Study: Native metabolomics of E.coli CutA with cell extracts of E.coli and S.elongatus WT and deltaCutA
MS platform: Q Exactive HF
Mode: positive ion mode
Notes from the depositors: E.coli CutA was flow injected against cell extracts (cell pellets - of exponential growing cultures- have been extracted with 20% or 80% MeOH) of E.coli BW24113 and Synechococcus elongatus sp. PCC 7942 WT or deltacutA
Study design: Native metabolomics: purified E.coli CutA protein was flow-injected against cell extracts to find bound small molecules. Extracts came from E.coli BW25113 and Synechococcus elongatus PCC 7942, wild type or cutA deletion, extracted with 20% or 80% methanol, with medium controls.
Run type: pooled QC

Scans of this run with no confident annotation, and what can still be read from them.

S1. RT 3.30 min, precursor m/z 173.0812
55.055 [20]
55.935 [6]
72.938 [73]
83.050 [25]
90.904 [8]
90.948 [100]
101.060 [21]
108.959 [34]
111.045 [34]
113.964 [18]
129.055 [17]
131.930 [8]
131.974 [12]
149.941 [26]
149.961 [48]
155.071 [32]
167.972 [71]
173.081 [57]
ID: Composition C8H13O4+; not identified further. Possibly formed in the source. Some main peaks are unassigned, so the spectrum may be mixed.

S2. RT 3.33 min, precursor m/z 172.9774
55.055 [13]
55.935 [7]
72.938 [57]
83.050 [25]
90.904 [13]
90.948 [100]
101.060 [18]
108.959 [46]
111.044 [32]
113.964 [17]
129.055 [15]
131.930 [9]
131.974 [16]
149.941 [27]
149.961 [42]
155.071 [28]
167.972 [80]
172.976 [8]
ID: Reads as inorganic or metal-containing ion. (p = 0.80)

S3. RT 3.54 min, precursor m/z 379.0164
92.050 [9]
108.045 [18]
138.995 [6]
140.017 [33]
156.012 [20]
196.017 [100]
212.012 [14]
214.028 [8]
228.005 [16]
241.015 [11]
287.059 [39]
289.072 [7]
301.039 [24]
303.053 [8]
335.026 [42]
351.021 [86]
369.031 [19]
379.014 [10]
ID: Neutral losses: CO to 351.021. Formula: undetermined. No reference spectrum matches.

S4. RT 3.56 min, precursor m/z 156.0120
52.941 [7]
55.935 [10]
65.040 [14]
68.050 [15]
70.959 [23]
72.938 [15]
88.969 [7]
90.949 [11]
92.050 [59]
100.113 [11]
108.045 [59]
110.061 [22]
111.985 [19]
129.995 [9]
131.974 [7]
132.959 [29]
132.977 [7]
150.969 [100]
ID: Composition C6H6NO2S+; not identified further. Some main peaks are unassigned, so the spectrum may be mixed.

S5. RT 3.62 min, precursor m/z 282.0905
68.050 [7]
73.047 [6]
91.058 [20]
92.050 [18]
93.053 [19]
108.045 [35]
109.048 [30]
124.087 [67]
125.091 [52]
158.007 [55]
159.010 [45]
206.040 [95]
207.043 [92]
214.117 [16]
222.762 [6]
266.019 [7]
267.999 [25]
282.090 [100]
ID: Formula: undetermined. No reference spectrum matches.

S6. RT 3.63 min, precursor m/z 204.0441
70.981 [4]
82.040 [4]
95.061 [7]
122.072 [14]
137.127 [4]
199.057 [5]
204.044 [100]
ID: Ion C6H10N3O3S+, likely [M+H]+ of C6H9N3O3S; structure open. A better scan would help confirm this. (p = 0.85).
Assigned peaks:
  82.040: C3H4N3+
  95.061: C5H7N2+
  122.072: C6H8N3+ (H2O3S lost)
  204.044: precursor

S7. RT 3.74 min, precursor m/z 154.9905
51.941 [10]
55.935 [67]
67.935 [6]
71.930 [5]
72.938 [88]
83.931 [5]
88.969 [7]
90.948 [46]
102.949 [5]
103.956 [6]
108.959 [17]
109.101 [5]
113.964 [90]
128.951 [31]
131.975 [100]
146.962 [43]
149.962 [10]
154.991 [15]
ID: Reads as inorganic or metal-containing ion. (p = 0.80)

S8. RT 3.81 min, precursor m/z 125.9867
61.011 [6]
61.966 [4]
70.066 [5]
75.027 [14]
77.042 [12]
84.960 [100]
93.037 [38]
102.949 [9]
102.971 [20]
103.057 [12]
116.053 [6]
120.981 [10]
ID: Reads as calcium adduct ion (CaC3H4NO2+). (p = 0.89)

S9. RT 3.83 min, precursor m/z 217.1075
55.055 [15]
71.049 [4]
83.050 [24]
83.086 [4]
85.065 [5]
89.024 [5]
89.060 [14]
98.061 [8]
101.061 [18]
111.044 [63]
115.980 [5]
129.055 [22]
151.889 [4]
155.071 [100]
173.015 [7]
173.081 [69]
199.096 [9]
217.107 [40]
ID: Tentatively Lactone G (AA-DEG), O=C1CCCCC(=O)OCCOCCO1 (C10H16O5, [M+H]+). (p = 0.61).
Ranked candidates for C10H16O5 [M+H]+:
  0.61 Lactone G (AA-DEG), O=C1CCCCC(=O)OCCOCCO1
  0.39 none of these
Assigned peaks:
  55.055: C4H7+
  71.049: C4H7O+
  83.050: C5H7O+
  85.065: C5H9O+
  89.024: C3H5O3+
  89.060: C4H9O2+
  101.061: C5H9O2+
  111.044: C6H7O2+
  129.055: C6H9O3+ (C4H8O2 lost)
  155.071: C8H11O3+ (C2H6O2 lost)
  173.081: C8H13O4+ (C2H4O lost)
  217.107: precursor

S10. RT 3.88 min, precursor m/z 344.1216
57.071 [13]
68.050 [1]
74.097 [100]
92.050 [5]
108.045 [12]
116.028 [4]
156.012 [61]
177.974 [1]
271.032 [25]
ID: Formula: undetermined. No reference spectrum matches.

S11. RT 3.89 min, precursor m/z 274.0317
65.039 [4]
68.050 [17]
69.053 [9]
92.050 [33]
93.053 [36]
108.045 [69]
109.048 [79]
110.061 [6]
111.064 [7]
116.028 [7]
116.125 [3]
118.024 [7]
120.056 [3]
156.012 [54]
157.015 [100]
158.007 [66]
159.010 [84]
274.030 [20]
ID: Formula: undetermined. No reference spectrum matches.

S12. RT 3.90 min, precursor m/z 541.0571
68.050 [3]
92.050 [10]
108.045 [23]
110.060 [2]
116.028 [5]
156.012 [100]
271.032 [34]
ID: Formula: undetermined. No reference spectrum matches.

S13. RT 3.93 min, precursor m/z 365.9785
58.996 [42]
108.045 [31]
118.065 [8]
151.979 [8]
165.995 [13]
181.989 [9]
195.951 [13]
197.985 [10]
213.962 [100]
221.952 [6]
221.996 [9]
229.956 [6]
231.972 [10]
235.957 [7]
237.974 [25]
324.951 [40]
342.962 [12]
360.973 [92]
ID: Reads as inorganic or metal-containing ion. (p = 0.80)

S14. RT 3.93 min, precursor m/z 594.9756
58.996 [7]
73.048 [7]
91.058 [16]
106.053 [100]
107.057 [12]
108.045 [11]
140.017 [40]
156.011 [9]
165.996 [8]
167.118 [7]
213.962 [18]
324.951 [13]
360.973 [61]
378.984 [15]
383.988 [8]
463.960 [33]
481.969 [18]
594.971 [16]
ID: Formula: undetermined. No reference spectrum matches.

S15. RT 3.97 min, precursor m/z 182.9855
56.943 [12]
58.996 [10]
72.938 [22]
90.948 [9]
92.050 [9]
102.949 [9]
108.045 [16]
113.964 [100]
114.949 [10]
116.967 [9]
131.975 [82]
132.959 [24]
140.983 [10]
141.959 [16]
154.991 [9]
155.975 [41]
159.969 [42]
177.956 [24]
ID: Reads as inorganic or metal-containing ion. (p = 0.80)

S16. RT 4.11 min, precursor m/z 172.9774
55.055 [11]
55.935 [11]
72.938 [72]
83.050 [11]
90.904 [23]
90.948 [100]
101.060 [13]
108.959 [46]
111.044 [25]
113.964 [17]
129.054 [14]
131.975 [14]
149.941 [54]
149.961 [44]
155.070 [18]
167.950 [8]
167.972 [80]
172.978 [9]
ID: Reads as inorganic or metal-containing ion. (p = 0.80)

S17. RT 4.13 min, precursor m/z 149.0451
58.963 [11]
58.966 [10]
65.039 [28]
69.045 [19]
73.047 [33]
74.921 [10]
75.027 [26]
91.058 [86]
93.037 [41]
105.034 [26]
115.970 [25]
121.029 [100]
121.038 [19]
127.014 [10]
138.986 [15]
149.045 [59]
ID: Formula: undetermined. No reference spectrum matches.

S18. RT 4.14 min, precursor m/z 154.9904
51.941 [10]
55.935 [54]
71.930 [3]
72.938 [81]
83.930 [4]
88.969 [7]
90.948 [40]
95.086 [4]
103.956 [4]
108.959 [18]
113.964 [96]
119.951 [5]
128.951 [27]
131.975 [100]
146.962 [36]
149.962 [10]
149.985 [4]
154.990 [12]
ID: Reads as inorganic or metal-containing ion. (p = 0.80)

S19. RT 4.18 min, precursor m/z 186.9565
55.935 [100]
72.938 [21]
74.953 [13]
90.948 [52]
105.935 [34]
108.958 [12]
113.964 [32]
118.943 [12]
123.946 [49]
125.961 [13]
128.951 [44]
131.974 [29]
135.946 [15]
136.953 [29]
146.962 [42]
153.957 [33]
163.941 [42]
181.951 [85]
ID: Reads as inorganic or metal-containing ion. (p = 0.80)

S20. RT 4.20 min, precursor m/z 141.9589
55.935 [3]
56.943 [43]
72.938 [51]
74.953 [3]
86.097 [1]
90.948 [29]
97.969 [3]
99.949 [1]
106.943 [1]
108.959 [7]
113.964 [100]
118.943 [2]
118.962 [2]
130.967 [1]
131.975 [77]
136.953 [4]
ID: Reads as inorganic or metal-containing ion. (p = 0.80)

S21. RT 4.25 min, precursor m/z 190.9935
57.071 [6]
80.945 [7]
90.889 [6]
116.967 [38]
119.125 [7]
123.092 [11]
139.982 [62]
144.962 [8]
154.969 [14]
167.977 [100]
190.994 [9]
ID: Reads as inorganic or metal-containing ion. (p = 0.80)

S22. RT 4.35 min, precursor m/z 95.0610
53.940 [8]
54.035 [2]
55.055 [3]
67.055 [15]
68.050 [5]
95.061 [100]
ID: Neutral losses: HCN to 68.050. Formula: undetermined. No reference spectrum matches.

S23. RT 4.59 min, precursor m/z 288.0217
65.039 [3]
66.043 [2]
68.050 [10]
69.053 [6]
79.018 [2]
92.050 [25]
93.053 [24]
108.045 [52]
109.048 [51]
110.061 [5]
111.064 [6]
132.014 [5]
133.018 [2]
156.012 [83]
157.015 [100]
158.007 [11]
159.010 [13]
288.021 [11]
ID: Composition C10H11ClN3O3S+; not identified further. (p = 0.94).
Assigned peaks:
  68.050: C4H6N+
  92.050: C6H6N+
  108.045: C6H6NO+
  110.061: C6H8NO+
  156.012: C6H6NO2S+
  159.010: C4H5N3O2S+•
  288.021: precursor

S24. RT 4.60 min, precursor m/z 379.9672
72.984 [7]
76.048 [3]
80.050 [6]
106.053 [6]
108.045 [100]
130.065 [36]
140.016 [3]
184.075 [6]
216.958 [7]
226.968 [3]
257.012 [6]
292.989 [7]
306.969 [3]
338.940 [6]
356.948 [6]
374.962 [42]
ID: Formula: undetermined. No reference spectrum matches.

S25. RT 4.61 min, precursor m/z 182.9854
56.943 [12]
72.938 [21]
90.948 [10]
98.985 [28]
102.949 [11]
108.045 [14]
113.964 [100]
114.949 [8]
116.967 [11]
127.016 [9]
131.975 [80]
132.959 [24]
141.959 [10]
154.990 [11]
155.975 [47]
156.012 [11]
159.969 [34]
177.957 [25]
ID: Reads as inorganic or metal-containing ion. (p = 0.80)
